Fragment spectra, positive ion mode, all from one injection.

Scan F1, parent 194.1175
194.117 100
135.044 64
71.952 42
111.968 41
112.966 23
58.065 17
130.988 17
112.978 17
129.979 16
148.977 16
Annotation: Ion C11H16NO2+, likely [M]+ of C11H16NO2; structure open. Some main peaks are unassigned, so the spectrum may be mixed. Eluted at 6.8 min.

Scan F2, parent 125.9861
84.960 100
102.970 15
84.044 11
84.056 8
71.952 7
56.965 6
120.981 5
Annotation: Probably not a sample metabolite as such: calcium adduct ion, CaC3H4NO2+. Confidence 0.65. Eluted at 7.0 min.

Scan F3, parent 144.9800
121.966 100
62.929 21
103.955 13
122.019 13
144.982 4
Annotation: Likely inorganic or metal-containing ion. Confidence 0.80. Eluted at 6.9 min.

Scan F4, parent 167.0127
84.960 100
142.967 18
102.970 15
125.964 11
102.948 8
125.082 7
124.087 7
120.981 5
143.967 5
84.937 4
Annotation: Likely inorganic or metal-containing ion. Confidence 0.80. Eluted at 7.1 min.

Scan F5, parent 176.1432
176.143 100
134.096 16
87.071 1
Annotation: The ion is C12H18N+. A better scan would help confirm this. Confidence 0.97. Eluted at 6.8 min.
Assigned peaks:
- 134.096: C9H12N+
- 176.143: C12H18N+ (precursor)

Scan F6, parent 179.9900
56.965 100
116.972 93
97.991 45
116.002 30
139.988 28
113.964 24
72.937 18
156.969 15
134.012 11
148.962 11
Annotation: Likely inorganic or metal-containing ion. Confidence 0.80. Eluted at 6.9 min.

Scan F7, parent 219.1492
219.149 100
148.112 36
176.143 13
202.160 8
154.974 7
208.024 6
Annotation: Ion C13H19N2O+, likely [M+H]+ of C13H18N2O; structure open. Confidence 0.75. Eluted at 7.0 min.
Assigned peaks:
- 148.112: C10H14N+
- 176.143: C12H18N+
- 219.149: C13H19N2O+ (precursor)

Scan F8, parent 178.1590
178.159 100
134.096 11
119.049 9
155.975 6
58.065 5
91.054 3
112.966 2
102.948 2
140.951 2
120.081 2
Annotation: Best ion formula, uncertain: C12H20N+. Eluted at 7.0 min.

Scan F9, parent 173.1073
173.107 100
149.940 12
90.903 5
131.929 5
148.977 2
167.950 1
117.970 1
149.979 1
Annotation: Likely inorganic or metal-containing ion. Confidence 0.80. Eluted at 7.2 min.

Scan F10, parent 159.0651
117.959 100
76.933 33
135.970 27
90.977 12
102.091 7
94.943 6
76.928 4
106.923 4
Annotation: Likely inorganic or metal-containing ion. Confidence 0.80. Eluted at 6.9 min.

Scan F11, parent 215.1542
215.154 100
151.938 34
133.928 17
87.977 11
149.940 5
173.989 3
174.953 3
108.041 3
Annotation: Likely inorganic or metal-containing ion. Confidence 0.80. Eluted at 7.1 min.

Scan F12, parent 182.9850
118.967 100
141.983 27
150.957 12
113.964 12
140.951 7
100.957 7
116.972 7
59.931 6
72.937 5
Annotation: Likely inorganic or metal-containing ion. Confidence 0.80. Eluted at 6.8 min.

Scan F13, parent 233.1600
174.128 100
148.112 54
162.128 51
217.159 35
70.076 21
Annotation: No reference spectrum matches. No confident formula. Eluted at 6.9 min.

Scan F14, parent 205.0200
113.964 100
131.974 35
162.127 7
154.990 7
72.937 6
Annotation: Likely inorganic or metal-containing ion. Confidence 0.80. Eluted at 7.0 min.

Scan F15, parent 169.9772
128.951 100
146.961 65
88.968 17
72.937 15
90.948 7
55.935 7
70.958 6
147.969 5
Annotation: Likely inorganic or metal-containing ion. Confidence 0.80. Eluted at 6.9 min.

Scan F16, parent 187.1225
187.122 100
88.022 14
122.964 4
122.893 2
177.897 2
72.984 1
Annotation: The ion is C12H15N2+. A better scan would help confirm this. Eluted at 6.8 min.

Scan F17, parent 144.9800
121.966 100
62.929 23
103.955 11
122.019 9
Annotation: Likely inorganic or metal-containing ion. Confidence 0.80. Eluted at 7.1 min.

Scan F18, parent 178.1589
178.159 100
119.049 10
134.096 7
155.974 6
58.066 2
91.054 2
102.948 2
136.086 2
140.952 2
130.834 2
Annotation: Best ion formula, uncertain: C12H20N+. Eluted at 6.8 min.

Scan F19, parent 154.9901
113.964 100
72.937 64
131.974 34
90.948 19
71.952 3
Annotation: Likely inorganic or metal-containing ion. Confidence 0.80. Eluted at 6.9 min.

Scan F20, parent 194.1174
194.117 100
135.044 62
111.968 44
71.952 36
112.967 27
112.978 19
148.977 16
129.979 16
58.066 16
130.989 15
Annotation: Ion C11H16NO2+, likely [M]+ of C11H16NO2; structure open. Eluted at 7.0 min.

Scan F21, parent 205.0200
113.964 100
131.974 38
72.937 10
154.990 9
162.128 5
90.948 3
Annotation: Likely inorganic or metal-containing ion. Confidence 0.80. Eluted at 7.1 min.

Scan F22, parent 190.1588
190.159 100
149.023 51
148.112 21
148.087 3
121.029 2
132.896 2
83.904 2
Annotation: The ion is C13H20N+. A better scan would help confirm this. Eluted at 6.8 min.

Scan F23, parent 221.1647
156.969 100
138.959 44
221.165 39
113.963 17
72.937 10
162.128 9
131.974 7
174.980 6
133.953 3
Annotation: Likely inorganic or metal-containing ion. Confidence 0.80. Eluted at 7.2 min.

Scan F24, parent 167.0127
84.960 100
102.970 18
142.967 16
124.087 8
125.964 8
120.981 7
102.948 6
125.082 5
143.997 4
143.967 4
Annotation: Likely inorganic or metal-containing ion. Confidence 0.80. Eluted at 7.0 min.

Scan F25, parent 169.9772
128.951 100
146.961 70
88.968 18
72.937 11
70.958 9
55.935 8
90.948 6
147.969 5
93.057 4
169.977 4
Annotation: Likely inorganic or metal-containing ion. Confidence 0.80. Eluted at 7.2 min.

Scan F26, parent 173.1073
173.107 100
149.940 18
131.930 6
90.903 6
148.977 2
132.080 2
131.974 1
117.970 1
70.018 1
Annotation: Likely inorganic or metal-containing ion. Confidence 0.80. Eluted at 6.8 min.

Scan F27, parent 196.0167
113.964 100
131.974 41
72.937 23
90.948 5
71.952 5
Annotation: Likely inorganic or metal-containing ion. Confidence 0.80. Eluted at 6.7 min.

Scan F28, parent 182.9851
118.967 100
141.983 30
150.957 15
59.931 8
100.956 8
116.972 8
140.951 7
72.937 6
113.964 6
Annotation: Likely inorganic or metal-containing ion. Confidence 0.80. Eluted at 7.2 min.

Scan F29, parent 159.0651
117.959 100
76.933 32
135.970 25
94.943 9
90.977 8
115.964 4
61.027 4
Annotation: Likely inorganic or metal-containing ion. Confidence 0.80. Eluted at 7.0 min.

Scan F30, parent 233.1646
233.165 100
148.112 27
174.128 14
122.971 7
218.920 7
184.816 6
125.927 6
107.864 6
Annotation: Best ion formula, uncertain: C14H21N2O+. Confidence 0.65. Eluted at 7.1 min.
Assigned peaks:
- 148.112: C10H14N+
- 174.128: C12H16N+
- 233.165: C14H21N2O+ (precursor)

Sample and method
Acquired on: Q Exactive
Sample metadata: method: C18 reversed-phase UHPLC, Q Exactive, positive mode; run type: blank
Dataset: SEED - Rat Cecum
